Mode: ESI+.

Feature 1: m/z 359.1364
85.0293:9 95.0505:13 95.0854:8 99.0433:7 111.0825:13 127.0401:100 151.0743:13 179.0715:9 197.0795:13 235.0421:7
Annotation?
[M+H]+ of C16H22O9; a weak lead is sweroside, C=CC1C(OC2OC(CO)C(O)C(O)C2O)OC=C2C(=O)OCCC21 or something close to it. Class: Organooxygen compounds. (p = 0.57). Observed at 1.9 min.
Peaks: 85.0293 C4H5O2+; 95.0505 C6H7O+; 95.0854 C7H11+; 99.0433 C5H7O2+; 127.0401 C6H7O3+; 151.0743 C9H11O2+; 179.0715 C10H11O3+; 197.0795 C10H13O4+; 235.0421 C8H11O8+
Chance of each structure for C16H22O9 [M+H]+: 57% sweroside, C=CC1C(OC2OC(CO)C(O)C(O)C2O)OC=C2C(=O)OCCC21; 8% C=CC1CCOC(OC2OC(CO)C(O)C(O)C2O)C2=COC(=O)C21; 4% C=CC1C2OC3OC(CO)C(O)C(O)C3OC(O2)C2C(=O)OCCC12 (in silico); 31% other

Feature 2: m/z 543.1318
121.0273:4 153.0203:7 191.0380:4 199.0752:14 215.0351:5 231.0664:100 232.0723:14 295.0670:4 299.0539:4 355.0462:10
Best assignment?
Tentatively O=C1Oc2cc(O)cc(O)c2C(c2ccc(O)cc2)C1C1C(=O)Oc2cc(O)cc(O)c2C1c1ccc(O)cc1 (C30H22O10, [M+H]+). Class: Neoflavonoids. (p = 0.52). Observed at 2.4 min.
Peaks: 199.0752 C13H11O2+; 215.0351 C12H7O4+; 231.0664 C13H11O4+; 299.0539 C16H11O6+; 355.0462 C18H11O8+
Chance of each structure for C30H22O10 [M+H]+: 52% O=C1Oc2cc(O)cc(O)c2C(c2ccc(O)cc2)C1C1C(=O)Oc2cc(O)cc(O)c2C1c1ccc(O)cc1; 4% Chamaejasmin, O=C1c2c(O)cc(O)cc2OC(c2ccc(O)cc2)C1C1C(=O)c2c(O)cc(O)cc2OC1c1ccc(O)cc1; 44% other

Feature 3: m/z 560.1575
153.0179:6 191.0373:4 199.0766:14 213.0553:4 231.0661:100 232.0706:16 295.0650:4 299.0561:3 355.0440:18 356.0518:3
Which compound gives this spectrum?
[M+NH4]+ of C30H22O10, probably O=C1Oc2cc(O)cc(O)c2C(c2ccc(O)cc2)C1C1C(=O)Oc2cc(O)cc(O)c2C1c1ccc(O)cc1. Class: Neoflavonoids. (p = 0.82). Observed at 2.5 min.
Peaks: 153.0179 C7H5O4+; 199.0766 C13H11O2+; 213.0553 C13H9O3+; 231.0661 C13H11O4+; 355.0440 C18H11O8+
Chance of each structure for C30H22O10 [M+NH4]+: 82% O=C1Oc2cc(O)cc(O)c2C(c2ccc(O)cc2)C1C1C(=O)Oc2cc(O)cc(O)c2C1c1ccc(O)cc1; 7% Chamaejasmin, O=C1c2c(O)cc(O)cc2OC(c2ccc(O)cc2)C1C1C(=O)c2c(O)cc(O)cc2OC1c1ccc(O)cc1; 11% other

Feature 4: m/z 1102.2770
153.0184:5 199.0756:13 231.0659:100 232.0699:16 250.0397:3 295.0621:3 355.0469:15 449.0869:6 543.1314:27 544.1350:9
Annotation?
[2M+NH4]+ of C30H22O10, probably O=C1Oc2cc(O)cc(O)c2C(c2ccc(O)cc2)C1C1C(=O)Oc2cc(O)cc(O)c2C1c1ccc(O)cc1. Class: Neoflavonoids. This ion alone may not settle the call. (p = 0.77). Observed at 2.5 min.
Peaks: 153.0184 C7H5O4+; 199.0756 C13H11O2+; 231.0659 C13H11O4+; 449.0869 C24H17O9+

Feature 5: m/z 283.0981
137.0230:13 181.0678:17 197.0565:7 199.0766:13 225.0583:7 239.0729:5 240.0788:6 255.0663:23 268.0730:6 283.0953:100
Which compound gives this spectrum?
Ion C17H15O4+, likely [M+H]+ of C17H14O4; structure open. (p = 0.73). Observed at 3.2 min.
Peaks: 137.0230 C7H5O3+; 199.0766 C13H11O2+; 239.0729 C15H11O3+; 255.0663 C15H11O4+; 283.0953 precursor
Chance of each structure for C17H14O4 [M+H]+: 21% 7-ethoxy-3-(4-hydroxyphenyl)chromen-4-one, CCOc1ccc2c(=O)c(-c3ccc(O)cc3)coc2c1; 17% 3-(4-ethoxyphenyl)-7-hydroxychromen-4-one, CCOc1ccc(-c2coc3cc(O)ccc3c2=O)cc1; 6% CCOc1ccc(C=C2Oc3cc(O)ccc3C2=O)cc1; 56% other

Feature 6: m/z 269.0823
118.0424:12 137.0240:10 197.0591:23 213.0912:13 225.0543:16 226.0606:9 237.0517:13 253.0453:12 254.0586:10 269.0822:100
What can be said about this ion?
[M+H]+ of C16H12O4; probably Formononetin, COc1ccc(-c2coc3cc(O)ccc3c2=O)cc1 or a near isomer. Class: Isoflavonoids. (p = 0.89). Observed at 3.2 min.
Peaks: 137.0240 C7H5O3+; 197.0591 C13H9O2+; 213.0912 C14H13O2+; 225.0543 C14H9O3+; 269.0822 precursor
Chance of each structure for C16H12O4 [M+H]+: 28% Formononetin, COc1ccc(-c2coc3cc(O)ccc3c2=O)cc1; 16% isoformononetin, COc1ccc2c(=O)c(-c3ccc(O)cc3)coc2c1; 9% 6-hydroxy-3-(4-methoxyphenyl)chromen-4-one, COc1ccc(-c2coc3ccc(O)cc3c2=O)cc1; 4% 7-hydroxy-3-(3-methoxyphenyl)chromen-4-one, COc1cccc(-c2coc3cc(O)ccc3c2=O)c1; 43% other

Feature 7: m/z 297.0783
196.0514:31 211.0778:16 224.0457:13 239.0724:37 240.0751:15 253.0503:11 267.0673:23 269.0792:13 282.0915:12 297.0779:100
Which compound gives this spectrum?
Ion formula probably C17H13O5+. (p = 0.53). Observed at 3.4 min.
Peaks: 211.0778 C14H11O2+; 239.0724 C15H11O3+; 253.0503 C15H9O4+; 267.0673 C16H11O4+; 269.0792 C16H13O4+; 297.0779 precursor

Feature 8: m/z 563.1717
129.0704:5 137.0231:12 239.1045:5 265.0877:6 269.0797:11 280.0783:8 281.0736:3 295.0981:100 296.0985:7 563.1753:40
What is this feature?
Ion formula probably C32H28NaO8+. A better scan would help confirm this. (p = 0.59). Observed at 3.5 min.
Peaks: 129.0704 C10H9+; 137.0231 C7H5O3+; 295.0981 C18H15O4+
Chance of each structure for C16H14O4 [2M+Na]+: 13% Imperatorin, CC(C)=CCOc1c2occc2cc2ccc(=O)oc12; 11% isoimperatorin, CC(C)=CCOc1c2ccoc2cc2oc(=O)ccc12; 76% other

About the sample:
Acquired on: Maxis II HD Bruker q-TOF
Run type: standard
Material: 7-hydroxy-3-(4-methoxyphenyl)chromen-4-one
Dataset: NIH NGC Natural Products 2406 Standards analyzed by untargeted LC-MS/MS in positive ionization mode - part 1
Tags: Natural Products, NIH, Standards, Spectral libraries, Pure compounds
MassIVE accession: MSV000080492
